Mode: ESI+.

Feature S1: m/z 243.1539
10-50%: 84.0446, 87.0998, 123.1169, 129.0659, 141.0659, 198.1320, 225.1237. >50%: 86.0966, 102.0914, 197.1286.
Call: Ion formula probably C11H20N3O3+. The selected precursor is its M+1 isotope peak. RT 1.6 min.

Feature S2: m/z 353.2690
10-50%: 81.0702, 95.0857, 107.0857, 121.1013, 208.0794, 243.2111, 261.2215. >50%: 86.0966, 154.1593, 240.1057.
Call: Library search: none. Formula: undetermined. Small ions: 154.1593 C10H20N+, 121.1013 C9H13+, 107.0857 C8H11+, 95.0857 C7H11+, 86.0966 C5H12N+, 81.0702 C6H9+. Commonly read as 86.0966 (leucine or isoleucine immonium), though other structures fit. RT 4.8 min.

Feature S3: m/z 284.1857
<10%: 84.0809 [C5H10N+], 256.1539 [C13H22NO4+]. 10-50%: 81.0701 [C6H9+], 86.0966 [C5H12N+], 123.1169 [C9H15+], 145.0498 [C6H9O4+], 149.1077, 243.1467. >50%: 202.1076 [C9H16NO4+], 284.1853 [C15H26NO4+ (precursor)].
Call: Ion formula probably C15H26NO4+. RT 2.1 min.

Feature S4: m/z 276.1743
<10%: 91.0544 [C7H7+ benzyl/tropylium], 205.1013 [C16H13+ (*C=C1c2ccccc2C=Cc2ccccc21)], 215.0851, 229.1024, 231.1391. 10-50%: 84.0810 [C5H10N+], 191.0860 [C15H11+], 216.0937 [C17H12+•], 231.1172 [C18H15+]. >50%: 276.1753 [C20H22N+ (precursor)].
Call: [M+H]+ of C20H21N, probably cyclobenzaprine, CN(C)CCC=C1c2ccccc2C=Cc2ccccc21. Likely class: Dibenzocycloheptenes. RT 3.4 min.
Candidates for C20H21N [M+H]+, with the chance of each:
  cyclobenzaprine, CN(C)CCC=C1c2ccccc2C=Cc2ccccc21: 0.74
  not listed: 0.26

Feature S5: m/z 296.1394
<10%: 120.0809 [C8H10N+], 132.0810 [C9H10N+], 149.0712 [C8H9N2O+], 160.0758 [C10H10NO+], 250.1344 [C16H16N3+]. 10-50%: 86.0966 [C5H12N+], 109.0762 [C6H9N2+], 211.1229 [C14H15N2+], 268.1443 [C16H18N3O+]. >50%: 296.1387 [C17H18N3O2+ (precursor)].
Call: Likely formula C17H17N3O2 ([M+H]+, ion C17H18N3O2+). Likely class: Carboxylic acids and derivatives. RT 1.9 min.
Candidates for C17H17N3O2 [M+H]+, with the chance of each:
  O=C1NCC(=O)N(Cc2ccccn2)C1Cc1ccccc1 (in silico): 0.11
  not listed: 0.89

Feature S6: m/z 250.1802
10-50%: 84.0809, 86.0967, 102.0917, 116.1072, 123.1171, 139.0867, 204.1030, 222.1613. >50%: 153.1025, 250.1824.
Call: Ion formula probably C15H24NO2+. RT 2.2 min.

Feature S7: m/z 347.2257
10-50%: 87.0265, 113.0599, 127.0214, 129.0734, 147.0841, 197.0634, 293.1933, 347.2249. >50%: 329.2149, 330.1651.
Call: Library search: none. Formula: undetermined. Losses from the precursor: H2O to 329.2149, 3 H2O to 293.1933. Small ions: 113.0599 C6H9O2+. RT 3.9 min.

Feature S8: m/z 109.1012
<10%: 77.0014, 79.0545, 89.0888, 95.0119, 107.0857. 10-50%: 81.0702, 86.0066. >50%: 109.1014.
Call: The ion is C8H13+. RT 3.9 min.

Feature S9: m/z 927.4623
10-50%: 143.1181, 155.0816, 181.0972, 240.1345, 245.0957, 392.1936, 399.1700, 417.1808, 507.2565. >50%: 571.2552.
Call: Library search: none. Formula: undetermined. Small ions: 155.0816 C7H11N2O2+, 143.1181 C7H15N2O+. RT 2.2 min.

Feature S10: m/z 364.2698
10-50%: 81.0701 [C6H9+], 83.0493 [C5H7O+], 93.0700 [C7H9+], 95.0856 [C7H11+], 109.1013 [C8H13+], 153.1276 [C10H17O+], 173.1175 [C9H17O3+]. >50%: 139.1118 [C9H15O+], 275.2007 [C18H27O2+], 293.2112 [C18H29O3+].
Call: Tentatively the lipid FA 18:1;O4 (C18H34O6, [M+NH4]+). RT 2.9 min.

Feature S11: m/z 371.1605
<10%: 119.0493 [C8H7O+], 147.0443 [C9H7O2+], 190.0862 [C11H12NO2+]. 10-50%: 86.0966 [C5H12N+], 123.0441 [C7H7O2+]. >50%: 120.0809 [C8H10N+], 136.0759 [C8H10NO+], 162.0916 [C10H12NO+], 165.0549 [C9H9O3+], 182.0815 [C9H12NO3+].
Call: Tentatively CC(=O)NC(Cc1ccccc1)C(=O)NC(Cc1ccc(O)cc1)C(=O)O or a related isomer (C20H22N2O5, [M+H]+). Likely class: Carboxylic acids and derivatives. RT 2.6 min.
Candidates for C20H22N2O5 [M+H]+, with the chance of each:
  CC(=O)NC(Cc1ccccc1)C(=O)NC(Cc1ccc(O)cc1)C(=O)O: 0.68
  not listed: 0.32

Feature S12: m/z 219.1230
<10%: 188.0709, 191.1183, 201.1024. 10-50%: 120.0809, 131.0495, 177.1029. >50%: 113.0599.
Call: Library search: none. Tentative formulas, best first: C10H19O5+ (40% of fragment height). Small ions: 120.0809 C8H10N+, 113.0599 C6H9O2+. Commonly read as 120.0809 (phenylalanine immonium), though other structures fit. RT 2.3 min.

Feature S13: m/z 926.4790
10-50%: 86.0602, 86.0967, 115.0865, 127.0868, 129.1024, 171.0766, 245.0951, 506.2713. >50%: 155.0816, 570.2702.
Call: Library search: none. Formula: undetermined. Small ions: 171.0766 C7H11N2O3+, 155.0816 C7H11N2O2+, 129.1024 C6H13N2O+, 127.0868 C6H11N2O+, 115.0865 C5H11N2O+, 86.0967 C5H12N+, 86.0602 C4H8NO+. Commonly read as 86.0967 (leucine or isoleucine immonium), though other structures fit. RT 2.1 min.

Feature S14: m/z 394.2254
10-50%: 93.0700 [C7H9+], 109.1013 [C8H13+], 121.1014 [C9H13+], 135.1169 [C10H15+], 394.2262 [C18H36NO6S+ (precursor)]. >50%: 81.0701 [C6H9+], 95.0857 [C7H11+], 277.2163, 279.2320, 359.1890 [C18H31O5S+].
Call: Likely formula C18H32O6S ([M+NH4]+, ion C18H36NO6S+). RT 3.6 min.

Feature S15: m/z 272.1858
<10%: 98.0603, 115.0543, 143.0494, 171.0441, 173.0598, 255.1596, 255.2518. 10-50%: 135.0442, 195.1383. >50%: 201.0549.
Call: Likely formula C14H22O4 ([M+NH4]+, ion C14H26NO4+). RT 3.9 min.

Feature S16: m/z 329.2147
10-50%: 81.0702 [C6H9+], 93.0700 [C7H9+], 95.0857 [C7H11+], 107.0858 [C8H11+], 109.1014 [C8H13+], 121.1013 [C9H13+], 293.1931 [C18H29OS+], 329.2144 [C18H33O3S+ (precursor)]. >50%: 127.0578 [C7H11S+], 311.2039 [C18H31O2S+].
Call: Ion formula probably C18H33O3S+. RT 4.4 min.

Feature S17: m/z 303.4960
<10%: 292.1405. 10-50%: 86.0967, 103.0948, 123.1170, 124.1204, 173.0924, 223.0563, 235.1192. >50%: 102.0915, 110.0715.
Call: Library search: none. Formula: undetermined. Small ions: 102.0915 C5H12NO+, 86.0967 C5H12N+. Commonly read as 86.0967 (leucine or isoleucine immonium), though other structures fit. RT 0.7 min.

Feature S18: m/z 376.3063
10-50%: 81.0701 [C6H9+], 86.0967, 111.0803 [C7H11O+], 149.1325 [C11H17+], 165.1149 [C10H15NO+•], 199.1318, 213.1494, 277.2152, 295.2263 [C18H31O3+]. >50%: 195.1383 [C12H19O2+].
Call: Ion formula probably C20H42NO5+. RT 3.8 min.
Candidates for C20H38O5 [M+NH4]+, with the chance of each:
  11,13-dimethoxy-12-hydroxy-9-octadecenoic acid, CCCCCC(OC)C(O)C(C=CCCCCCCCC(=O)O)OC: 0.06
  9,12-dimethoxy-13-hydroxy-10-octadecenoic acid, CCCCCC(O)C(C=CC(CCCCCCCC(=O)O)OC)OC: 0.04
  not listed: 0.90

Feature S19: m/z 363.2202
10-50%: 81.0702 [C6H9+], 93.0701 [C7H9+], 95.0856 [C7H11+], 121.1009 [C9H13+], 147.1173 [C11H15+], 167.0895 [C10H15S+], 309.1889 [C18H29O2S+], 327.1989 [C18H31O3S+], 363.2194 [C18H35O5S+ (precursor)]. >50%: 345.2097 [C18H33O4S+].
Call: Ion formula probably C18H35O5S+. RT 3.3 min.

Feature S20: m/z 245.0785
<10%: 91.0545 [C7H7+], 107.0861 [C8H11+], 209.1325, 227.1441, 228.0768. 10-50%: 133.0655 [C9H9O+], 181.0969, 245.0791 [C12H14NaO4+ (precursor)]. >50%: 95.0493 [C6H7O+], 157.1015.
Call: Tentatively Diethyl phthalate, CCOC(=O)c1ccccc1C(=O)OCC or a related isomer (C12H14O4, [M+Na]+). Another ion of the same compound would help confirm this. RT 4.0 min.

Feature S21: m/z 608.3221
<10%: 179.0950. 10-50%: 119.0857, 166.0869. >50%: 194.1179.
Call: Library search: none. Tentative formulas, best first: C35H46NO8+ (87% of fragment height). Top candidate: [M+H]+ of C35H45NO8. If C35H46NO8+: fragments: 194.1179 C11H16NO2+, 166.0869 C9H12NO2+, 119.0857 C9H11+. RT 4.3 min.

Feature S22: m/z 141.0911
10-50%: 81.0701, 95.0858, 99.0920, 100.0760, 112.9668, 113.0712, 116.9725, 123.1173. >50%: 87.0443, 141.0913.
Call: The ion is C8H13O2+. May be an in-source fragment. RT 4.2 min.

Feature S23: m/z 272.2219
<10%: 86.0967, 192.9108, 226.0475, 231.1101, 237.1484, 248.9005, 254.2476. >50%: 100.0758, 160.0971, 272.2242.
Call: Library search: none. Tentative formulas, best first: C15H30NO3+ (58% of fragment height). Top candidate: [M+H]+ of C15H29NO3. If C15H30NO3+: fragments: 160.0971 C7H14NO3+, 100.0758 C5H10NO+. RT 3.4 min.

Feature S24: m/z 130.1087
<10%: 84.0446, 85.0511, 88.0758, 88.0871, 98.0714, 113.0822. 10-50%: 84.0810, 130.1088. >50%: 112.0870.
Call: Likely formula C4H11N5 ([M+H]+, ion C4H12N5+). Much of the strong signal is not assigned to this ion. RT 0.3 min.

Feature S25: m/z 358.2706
10-50%: 81.0702 [C6H9+], 120.0809 [C8H10N+], 123.1170 [C9H15+], 143.0945, 159.0657 [C7H11O4+], 199.1807 [C11H23N2O+], 202.1076 [C9H16NO4+], 216.1238 [C10H18NO4+], 251.1592. >50%: 86.0967 [C5H12N+].
Call: Tentatively Leu-Leu-Ile, CCC(C)C(NC(=O)C(CC(C)C)NC(=O)C(N)CC(C)C)C(=O)O or a related isomer (C18H35N3O4, [M+H]+). RT 2.5 min.

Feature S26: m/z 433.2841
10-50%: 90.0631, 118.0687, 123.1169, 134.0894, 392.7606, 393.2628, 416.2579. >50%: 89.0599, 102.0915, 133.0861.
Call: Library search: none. Tentative formulas, best first: C20H41N4O4S+ (67% of fragment height). Losses from the precursor: NH3 to 416.2579. Small ions: 133.0861 C6H13O3+, 123.1169 C9H15+, 102.0915 C5H12NO+, 89.0599 C4H9O2+. Commonly read as 133.0861 (polyethylene glycol unit), 89.0599 (polyethylene glycol unit), though other structures fit. RT 2.0 min.

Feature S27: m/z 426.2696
<10%: 89.0599, 125.0963, 233.1656, 259.1544, 303.1805, 313.1159. 10-50%: 86.0967, 120.0810, 391.2323 [C19H35O8+]. >50%: 215.1283 [C11H19O4+].
Call: Likely formula C19H36O9 ([M+NH4]+, ion C19H40NO9+). RT 3.0 min.
Candidates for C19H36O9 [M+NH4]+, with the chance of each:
  O=C(O)CCCCCCCC(=O)OCCOCCOCCOCCOCCO (in silico): 0.21
  not listed: 0.79

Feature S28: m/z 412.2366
10-50%: 81.0701 [C6H9+], 95.0856 [C7H11+], 149.1327 [C11H17+], 155.1069 [C9H15O2+], 195.1382 [C12H19O2+], 279.2319, 295.2267. >50%: 109.1013 [C8H13+], 173.1175 [C9H17O3+], 277.2163.
Call: Likely formula C18H34O7S ([M+NH4]+, ion C18H38NO7S+). RT 3.2 min.

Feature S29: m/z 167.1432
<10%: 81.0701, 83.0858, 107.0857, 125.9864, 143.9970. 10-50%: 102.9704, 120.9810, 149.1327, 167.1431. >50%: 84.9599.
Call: The ion is C11H19O+. Much of the strong signal is not assigned to this ion. RT 3.8 min.

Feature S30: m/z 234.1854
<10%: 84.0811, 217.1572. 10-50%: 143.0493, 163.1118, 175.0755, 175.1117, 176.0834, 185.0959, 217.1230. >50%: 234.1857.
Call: Likely formula C15H23NO ([M+H]+, ion C15H24NO+). RT 2.5 min.

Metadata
Source: Homo sapiens
Instrument: Q Exactive
Preparation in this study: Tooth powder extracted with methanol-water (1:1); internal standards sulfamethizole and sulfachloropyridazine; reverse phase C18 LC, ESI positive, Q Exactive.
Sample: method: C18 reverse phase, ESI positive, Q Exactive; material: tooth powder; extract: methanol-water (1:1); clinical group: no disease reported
Data set: phase2 1000 teeth
Keywords: Teeth, Stains
Accession: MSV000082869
